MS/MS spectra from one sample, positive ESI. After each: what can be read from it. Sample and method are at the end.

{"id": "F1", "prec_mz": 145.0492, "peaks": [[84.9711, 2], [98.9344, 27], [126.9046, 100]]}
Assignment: Ion formula C6H9O4+; adduct and structure open. A better scan would help confirm this. Some main peaks are unassigned, so the spectrum may be mixed. Elutes at 23.2 min. Energy setting: 35.

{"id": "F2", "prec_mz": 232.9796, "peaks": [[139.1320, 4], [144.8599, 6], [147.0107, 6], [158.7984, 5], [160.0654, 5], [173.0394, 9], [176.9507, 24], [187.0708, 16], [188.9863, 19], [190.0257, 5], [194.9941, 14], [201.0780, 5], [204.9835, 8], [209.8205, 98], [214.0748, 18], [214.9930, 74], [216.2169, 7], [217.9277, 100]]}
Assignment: Reads as inorganic or metal-containing ion. A better scan would help confirm this. Confidence 0.78. Elutes at 22.4 min. Energy setting: 35.

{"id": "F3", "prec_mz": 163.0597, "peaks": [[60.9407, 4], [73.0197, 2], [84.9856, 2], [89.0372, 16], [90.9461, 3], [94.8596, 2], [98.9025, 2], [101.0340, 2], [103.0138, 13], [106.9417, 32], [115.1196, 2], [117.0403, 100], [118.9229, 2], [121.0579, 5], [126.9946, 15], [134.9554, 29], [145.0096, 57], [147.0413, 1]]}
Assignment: Ion formula probably C6H11O5+. Another ion of the same compound would help confirm this. Some main peaks are unassigned, so the spectrum may be mixed. Elutes at 22.4 min. Energy setting: 35.

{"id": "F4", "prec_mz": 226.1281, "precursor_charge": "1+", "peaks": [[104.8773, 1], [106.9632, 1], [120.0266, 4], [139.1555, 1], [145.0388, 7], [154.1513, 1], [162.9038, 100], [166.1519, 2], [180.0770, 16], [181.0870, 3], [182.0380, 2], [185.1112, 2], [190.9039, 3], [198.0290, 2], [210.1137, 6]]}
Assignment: Ion formula probably C8H20NO6+. Another ion of the same compound would help confirm this. Some main peaks are unassigned, so the spectrum may be mixed. Elutes at 22.9 min. Energy setting: 35.

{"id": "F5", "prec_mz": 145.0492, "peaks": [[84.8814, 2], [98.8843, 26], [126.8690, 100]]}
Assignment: Ion formula C6H9O4+; adduct and structure open. A better scan would help confirm this. Some main peaks are unassigned, so the spectrum may be mixed. Elutes at 23.3 min. Energy setting: 35.

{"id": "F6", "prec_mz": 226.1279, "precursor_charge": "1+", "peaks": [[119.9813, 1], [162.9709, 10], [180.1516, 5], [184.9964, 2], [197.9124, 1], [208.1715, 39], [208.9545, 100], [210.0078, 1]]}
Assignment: Ion formula probably C8H20NO6+. A better scan would help confirm this. Some main peaks are unassigned, so the spectrum may be mixed. Elutes at 22.4 min. Energy setting: 35.

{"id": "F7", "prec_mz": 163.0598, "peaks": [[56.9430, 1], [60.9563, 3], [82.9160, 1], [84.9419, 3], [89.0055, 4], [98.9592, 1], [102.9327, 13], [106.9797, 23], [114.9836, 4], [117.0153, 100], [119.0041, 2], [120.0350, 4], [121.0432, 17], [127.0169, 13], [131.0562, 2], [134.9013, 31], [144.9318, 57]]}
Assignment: Ion formula probably C6H11O5+. A better scan would help confirm this. Some main peaks are unassigned, so the spectrum may be mixed. The spectrum may be mixed. Elutes at 21.8 min. Energy setting: 35.

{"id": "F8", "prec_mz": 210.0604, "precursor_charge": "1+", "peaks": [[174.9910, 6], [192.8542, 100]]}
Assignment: Ion formula C6H12NO7+; adduct and structure open. A better scan would help confirm this. Some main peaks are unassigned, so the spectrum may be mixed. Elutes at 20.8 min. Energy setting: 35.

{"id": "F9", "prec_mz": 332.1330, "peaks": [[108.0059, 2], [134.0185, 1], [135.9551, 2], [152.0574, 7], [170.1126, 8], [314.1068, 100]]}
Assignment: Ion formula probably C14H22NO8+. A better scan would help confirm this. Some main peaks are unassigned, so the spectrum may be mixed. Elutes at 22.0 min. Energy setting: 35.

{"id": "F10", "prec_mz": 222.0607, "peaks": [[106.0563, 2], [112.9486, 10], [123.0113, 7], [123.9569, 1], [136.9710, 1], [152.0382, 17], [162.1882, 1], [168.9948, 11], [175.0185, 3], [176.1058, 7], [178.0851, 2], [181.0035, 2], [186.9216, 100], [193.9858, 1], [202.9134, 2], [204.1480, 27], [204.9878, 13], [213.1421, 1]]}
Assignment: Ion formula probably C7H12NO7+. A better scan would help confirm this. Some main peaks are unassigned, so the spectrum may be mixed. Elutes at 21.3 min. Energy setting: 35.

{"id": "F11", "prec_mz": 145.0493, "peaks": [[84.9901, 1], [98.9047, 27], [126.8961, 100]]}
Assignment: Ion formula probably C6H9O4+. Some main peaks are unassigned, so the spectrum may be mixed. Elutes at 22.7 min. Energy setting: 35.

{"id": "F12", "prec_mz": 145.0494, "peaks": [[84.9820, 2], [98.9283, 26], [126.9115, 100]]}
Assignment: Ion formula probably C6H9O4+. Some main peaks are unassigned, so the spectrum may be mixed. The spectrum may be mixed. Elutes at 23.3 min. Energy setting: 35.

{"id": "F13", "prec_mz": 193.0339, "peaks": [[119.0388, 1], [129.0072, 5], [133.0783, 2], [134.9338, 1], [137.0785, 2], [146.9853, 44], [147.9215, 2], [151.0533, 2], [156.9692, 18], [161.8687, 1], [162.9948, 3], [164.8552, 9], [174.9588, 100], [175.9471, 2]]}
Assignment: Reads as inorganic or metal-containing ion. Confidence 0.65. The spectrum may be mixed. Elutes at 20.9 min. Energy setting: 35.

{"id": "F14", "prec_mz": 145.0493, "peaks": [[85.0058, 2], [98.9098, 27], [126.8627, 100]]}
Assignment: Ion formula C6H9O4+; adduct and structure open. A better scan would help confirm this. Some main peaks are unassigned, so the spectrum may be mixed. Elutes at 20.8 min. Energy setting: 35.

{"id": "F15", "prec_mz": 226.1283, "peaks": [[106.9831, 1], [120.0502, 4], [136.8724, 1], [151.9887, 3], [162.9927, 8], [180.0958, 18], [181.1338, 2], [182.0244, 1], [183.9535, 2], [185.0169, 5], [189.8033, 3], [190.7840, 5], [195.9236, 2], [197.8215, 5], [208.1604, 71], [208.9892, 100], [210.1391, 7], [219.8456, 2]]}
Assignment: Ion formula probably C8H20NO6+. Another ion of the same compound would help confirm this. Some main peaks are unassigned, so the spectrum may be mixed. Elutes at 21.8 min. Energy setting: 35.

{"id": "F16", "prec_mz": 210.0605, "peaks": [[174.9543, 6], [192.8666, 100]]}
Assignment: Ion formula C6H12NO7+; adduct and structure open. A better scan would help confirm this. Some main peaks are unassigned, so the spectrum may be mixed. Elutes at 21.4 min. Energy setting: 35.

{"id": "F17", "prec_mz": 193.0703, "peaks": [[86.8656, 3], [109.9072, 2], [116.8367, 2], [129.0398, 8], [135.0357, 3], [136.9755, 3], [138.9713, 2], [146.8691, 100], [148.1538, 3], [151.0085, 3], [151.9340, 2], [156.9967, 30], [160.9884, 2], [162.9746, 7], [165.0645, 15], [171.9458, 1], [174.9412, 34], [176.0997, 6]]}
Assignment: Ion formula probably C7H13O6+. A better scan would help confirm this. Some main peaks are unassigned, so the spectrum may be mixed. Elutes at 22.2 min. Energy setting: 35.

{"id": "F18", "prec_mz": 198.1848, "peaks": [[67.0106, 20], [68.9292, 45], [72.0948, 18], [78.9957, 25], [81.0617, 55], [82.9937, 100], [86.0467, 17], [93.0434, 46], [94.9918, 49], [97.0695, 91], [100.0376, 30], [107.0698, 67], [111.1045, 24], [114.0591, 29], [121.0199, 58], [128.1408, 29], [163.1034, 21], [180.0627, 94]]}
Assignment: Ion formula probably C12H24NO+. Some main peaks are unassigned, so the spectrum may be mixed. The spectrum may be mixed. Elutes at 21.4 min. Energy setting: 35.

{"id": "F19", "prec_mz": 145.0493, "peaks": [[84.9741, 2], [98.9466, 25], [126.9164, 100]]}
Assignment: Ion formula C6H9O4+; adduct and structure open. A better scan would help confirm this. Some main peaks are unassigned, so the spectrum may be mixed. The spectrum may be mixed. Elutes at 21.5 min. Energy setting: 35.

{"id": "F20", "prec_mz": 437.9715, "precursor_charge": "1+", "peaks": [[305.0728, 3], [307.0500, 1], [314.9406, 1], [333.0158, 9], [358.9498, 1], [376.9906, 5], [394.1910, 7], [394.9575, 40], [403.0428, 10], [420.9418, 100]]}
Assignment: Reads as inorganic or metal-containing ion. A better scan would help confirm this. Confidence 0.78. Elutes at 20.9 min. Energy setting: 35.

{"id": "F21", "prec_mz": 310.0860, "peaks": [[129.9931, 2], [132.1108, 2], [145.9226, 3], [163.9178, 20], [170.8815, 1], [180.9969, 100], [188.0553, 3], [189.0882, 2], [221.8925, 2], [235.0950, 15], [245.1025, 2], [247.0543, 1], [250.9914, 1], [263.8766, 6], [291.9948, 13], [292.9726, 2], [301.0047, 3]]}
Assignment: Ion formula probably C13H16N3O4S+. A better scan would help confirm this. Elutes at 22.5 min. Energy setting: 35.

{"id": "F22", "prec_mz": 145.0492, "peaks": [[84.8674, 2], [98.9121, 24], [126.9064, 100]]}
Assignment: Ion formula C6H9O4+; adduct and structure open. A better scan would help confirm this. Some main peaks are unassigned, so the spectrum may be mixed. Elutes at 21.5 min. Energy setting: 35.

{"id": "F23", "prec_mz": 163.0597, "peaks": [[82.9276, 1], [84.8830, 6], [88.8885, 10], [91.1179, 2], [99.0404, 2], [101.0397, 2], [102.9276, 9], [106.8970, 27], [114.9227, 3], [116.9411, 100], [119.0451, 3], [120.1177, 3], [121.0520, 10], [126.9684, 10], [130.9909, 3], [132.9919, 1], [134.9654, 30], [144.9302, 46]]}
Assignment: Ion formula probably C6H11O5+. A better scan would help confirm this. Some main peaks are unassigned, so the spectrum may be mixed. Elutes at 23.1 min. Energy setting: 35.

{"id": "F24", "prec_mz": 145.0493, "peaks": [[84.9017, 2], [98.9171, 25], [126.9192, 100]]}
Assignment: Ion formula C6H9O4+; adduct and structure open. A better scan would help confirm this. Some main peaks are unassigned, so the spectrum may be mixed. Elutes at 21.5 min. Energy setting: 35.

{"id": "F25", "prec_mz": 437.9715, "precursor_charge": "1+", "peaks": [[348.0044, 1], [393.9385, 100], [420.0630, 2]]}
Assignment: Reads as inorganic or metal-containing ion. A better scan would help confirm this. Confidence 0.78. Elutes at 20.9 min. Energy setting: 35.

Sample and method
Listed for the study as a whole: Petroselinum crispum, blank sample
Mass spectrometer: LTQ-FT (Thermo Fisher Scientific)
Sample: organism: Petroselinum crispum; treatment: greenhouse grown, 34S labeled; tissue: shoot
Dataset: LC-MS analysis of parsley
